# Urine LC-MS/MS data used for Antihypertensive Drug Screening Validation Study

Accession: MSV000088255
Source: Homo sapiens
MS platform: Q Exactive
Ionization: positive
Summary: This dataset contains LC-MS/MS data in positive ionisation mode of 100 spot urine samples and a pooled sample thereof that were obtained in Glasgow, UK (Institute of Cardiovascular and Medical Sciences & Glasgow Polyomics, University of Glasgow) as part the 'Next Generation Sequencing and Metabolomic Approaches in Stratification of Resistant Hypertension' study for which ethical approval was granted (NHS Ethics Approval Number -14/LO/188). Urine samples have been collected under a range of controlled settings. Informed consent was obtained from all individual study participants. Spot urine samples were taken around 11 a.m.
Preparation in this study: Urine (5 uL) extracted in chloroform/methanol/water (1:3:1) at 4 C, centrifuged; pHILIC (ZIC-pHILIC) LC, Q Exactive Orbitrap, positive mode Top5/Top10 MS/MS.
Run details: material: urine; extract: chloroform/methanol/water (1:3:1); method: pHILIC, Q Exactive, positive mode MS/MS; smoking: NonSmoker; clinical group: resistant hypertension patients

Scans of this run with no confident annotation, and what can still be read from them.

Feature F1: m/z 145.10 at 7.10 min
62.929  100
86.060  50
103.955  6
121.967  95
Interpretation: Likely inorganic or metal-containing ion.

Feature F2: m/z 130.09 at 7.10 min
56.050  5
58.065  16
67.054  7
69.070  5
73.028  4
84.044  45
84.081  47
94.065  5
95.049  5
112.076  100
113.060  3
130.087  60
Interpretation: Formula: undetermined. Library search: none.

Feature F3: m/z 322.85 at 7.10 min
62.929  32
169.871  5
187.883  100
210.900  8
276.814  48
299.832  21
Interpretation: Likely inorganic or metal-containing ion.

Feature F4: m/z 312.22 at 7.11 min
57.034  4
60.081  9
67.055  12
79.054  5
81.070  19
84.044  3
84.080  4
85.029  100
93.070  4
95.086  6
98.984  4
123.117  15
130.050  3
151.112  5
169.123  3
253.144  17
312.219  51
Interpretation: Low-mass fragments fit 123.117 C9H15+, 95.086 C7H11+, 85.029 C4H5O2+, 81.070 C6H9+, 67.055 C5H7+, 60.081 C3H10N+. Commonly read as 85.029 (the acylcarnitine marker), though other structures fit. Formula: undetermined. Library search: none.

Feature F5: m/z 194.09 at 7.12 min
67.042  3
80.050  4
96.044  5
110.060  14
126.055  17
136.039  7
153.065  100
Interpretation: Low-mass fragments fit 126.055 C6H8NO2+, 110.060 C6H8NO+, 96.044 C5H6NO+. Formula: undetermined. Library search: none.

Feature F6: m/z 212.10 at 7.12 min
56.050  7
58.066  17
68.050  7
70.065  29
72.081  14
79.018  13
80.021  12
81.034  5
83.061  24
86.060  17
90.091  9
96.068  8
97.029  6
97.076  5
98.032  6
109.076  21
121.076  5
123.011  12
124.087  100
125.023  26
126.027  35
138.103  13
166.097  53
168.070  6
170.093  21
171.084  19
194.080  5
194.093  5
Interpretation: Low-mass fragments fit 170.093 C7H12N3O2+, 90.091 C4H12NO+, 86.060 C4H8NO+, 83.061 C4H7N2+, 72.081 C4H10N+, 70.065 C4H8N+, 68.050 C4H6N+, 58.066 C3H8N+, 56.050 C3H6N+. Commonly read as 70.065 (proline immonium), though other structures fit. Formula: undetermined. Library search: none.

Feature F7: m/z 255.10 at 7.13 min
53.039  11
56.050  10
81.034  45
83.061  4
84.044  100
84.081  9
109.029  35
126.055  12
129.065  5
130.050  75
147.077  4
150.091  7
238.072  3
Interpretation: Low-mass fragments fit 150.091 C9H12NO+, 109.029 C6H5O2+, 84.081 C5H10N+, 84.044 C4H6NO+, 81.034 C5H5O+, 56.050 C3H6N+, 53.039 C4H5+. Commonly read as 84.044 (glutamate or glutamine fragment), though other structures fit. Formula: undetermined. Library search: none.

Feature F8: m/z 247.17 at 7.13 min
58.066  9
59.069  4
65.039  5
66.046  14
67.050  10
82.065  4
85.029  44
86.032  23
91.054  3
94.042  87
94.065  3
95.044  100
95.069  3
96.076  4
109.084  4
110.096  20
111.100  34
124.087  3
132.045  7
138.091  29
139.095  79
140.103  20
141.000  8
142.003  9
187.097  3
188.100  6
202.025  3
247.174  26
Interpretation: Low-mass fragments fit 85.029 C4H5O2+, 58.066 C3H8N+. Formula: undetermined. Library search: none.

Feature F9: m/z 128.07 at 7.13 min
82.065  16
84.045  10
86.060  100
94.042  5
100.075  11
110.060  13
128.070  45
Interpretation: Low-mass fragments fit 110.060 C6H8NO+, 100.075 C5H10NO+, 86.060 C4H8NO+, 84.045 C4H6NO+, 82.065 C5H8N+. Formula: undetermined. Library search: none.

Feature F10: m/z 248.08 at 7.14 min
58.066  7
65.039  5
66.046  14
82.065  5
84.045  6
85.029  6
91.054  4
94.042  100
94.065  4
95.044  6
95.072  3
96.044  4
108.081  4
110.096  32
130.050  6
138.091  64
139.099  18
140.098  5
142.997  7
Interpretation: Low-mass fragments fit 138.091 C8H12NO+, 130.050 C5H8NO3+, 110.096 C7H12N+, 85.029 C4H5O2+, 84.045 C4H6NO+, 82.065 C5H8N+, 65.039 C5H5+, 58.066 C3H8N+. Formula: undetermined. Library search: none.

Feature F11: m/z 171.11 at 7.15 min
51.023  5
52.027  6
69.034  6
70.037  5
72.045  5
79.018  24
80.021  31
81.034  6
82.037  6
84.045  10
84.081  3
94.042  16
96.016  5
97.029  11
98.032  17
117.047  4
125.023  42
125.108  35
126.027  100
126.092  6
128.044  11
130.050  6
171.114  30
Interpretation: Formula: undetermined. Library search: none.

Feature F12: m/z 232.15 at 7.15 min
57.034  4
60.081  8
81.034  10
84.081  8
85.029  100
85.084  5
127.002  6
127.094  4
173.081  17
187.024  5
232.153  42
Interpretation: Low-mass fragments fit 60.081 C3H10N+. Formula: undetermined. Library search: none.

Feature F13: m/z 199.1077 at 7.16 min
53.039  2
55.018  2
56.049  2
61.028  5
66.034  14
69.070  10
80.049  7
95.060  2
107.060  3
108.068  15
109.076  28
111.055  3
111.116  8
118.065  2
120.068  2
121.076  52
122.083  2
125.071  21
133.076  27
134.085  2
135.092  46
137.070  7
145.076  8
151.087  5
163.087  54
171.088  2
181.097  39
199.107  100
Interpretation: Low-mass fragments fit 151.087 C8H11N2O+, 135.092 C8H11N2+, 133.076 C8H9N2+, 125.071 C6H9N2O+, 121.076 C7H9N2+, 111.116 C8H15+, 111.055 C5H7N2O+, 109.076 C6H9N2+, 107.060 C6H7N2+, 80.049 C5H6N+, 69.070 C5H9+, 66.034 C4H4N+, 61.028 C2H5O2+. Formula: undetermined. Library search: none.

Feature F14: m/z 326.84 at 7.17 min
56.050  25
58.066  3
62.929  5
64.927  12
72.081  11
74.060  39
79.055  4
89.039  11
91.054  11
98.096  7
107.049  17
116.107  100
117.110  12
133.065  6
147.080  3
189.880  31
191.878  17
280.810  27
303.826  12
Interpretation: Likely inorganic or metal-containing ion. A better scan would help confirm this.

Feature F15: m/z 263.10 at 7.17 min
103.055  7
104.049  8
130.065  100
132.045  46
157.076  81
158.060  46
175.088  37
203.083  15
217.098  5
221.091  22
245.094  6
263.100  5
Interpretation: Low-mass fragments fit 104.049 C7H6N+, 103.055 C8H7+. Formula: undetermined. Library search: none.

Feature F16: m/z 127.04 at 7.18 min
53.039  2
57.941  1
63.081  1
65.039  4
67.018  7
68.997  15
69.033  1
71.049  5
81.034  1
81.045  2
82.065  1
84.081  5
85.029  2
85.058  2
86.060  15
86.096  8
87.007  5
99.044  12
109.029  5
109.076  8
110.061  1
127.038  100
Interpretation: Low-mass fragments fit 109.029 C6H5O2+, 99.044 C5H7O2+, 85.029 C4H5O2+, 81.034 C5H5O+, 71.049 C4H7O+, 69.033 C4H5O+, 67.018 C4H3O+, 65.039 C5H5+, 53.039 C4H5+. Formula: undetermined. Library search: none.

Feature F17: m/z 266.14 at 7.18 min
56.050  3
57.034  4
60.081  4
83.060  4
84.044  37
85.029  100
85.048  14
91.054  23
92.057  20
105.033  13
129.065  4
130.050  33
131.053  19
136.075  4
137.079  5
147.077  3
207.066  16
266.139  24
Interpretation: Low-mass fragments fit 130.050 C5H8NO3+, 91.054 C7H7+, 85.029 C4H5O2+, 84.044 C4H6NO+. Commonly read as 91.054 (benzyl or tropylium), 85.029 (the acylcarnitine marker), 84.044 (glutamate or glutamine fragment), though other structures fit. Formula: undetermined. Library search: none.

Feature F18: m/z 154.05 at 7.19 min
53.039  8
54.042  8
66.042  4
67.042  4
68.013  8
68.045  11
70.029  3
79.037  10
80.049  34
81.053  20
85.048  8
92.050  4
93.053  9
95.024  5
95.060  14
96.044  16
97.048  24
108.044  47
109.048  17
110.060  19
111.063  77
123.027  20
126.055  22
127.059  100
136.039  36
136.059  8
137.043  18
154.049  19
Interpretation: Low-mass fragments fit 126.055 C6H8NO2+, 110.060 C6H8NO+, 108.044 C6H6NO+, 96.044 C5H6NO+, 95.024 C4H3N2O+, 80.049 C5H6N+, 68.013 C3H2NO+, 53.039 C4H5+. Formula: undetermined. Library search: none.

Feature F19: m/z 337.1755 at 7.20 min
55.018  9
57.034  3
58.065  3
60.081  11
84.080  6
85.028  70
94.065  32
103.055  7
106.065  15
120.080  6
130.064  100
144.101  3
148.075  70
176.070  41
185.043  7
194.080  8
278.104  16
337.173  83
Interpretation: Low-mass fragments fit 106.065 C7H8N+, 103.055 C8H7+, 94.065 C6H8N+, 85.028 C4H5O2+, 60.081 C3H10N+, 55.018 C3H3O+. Commonly read as 85.028 (the acylcarnitine marker), though other structures fit. Formula: undetermined. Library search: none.
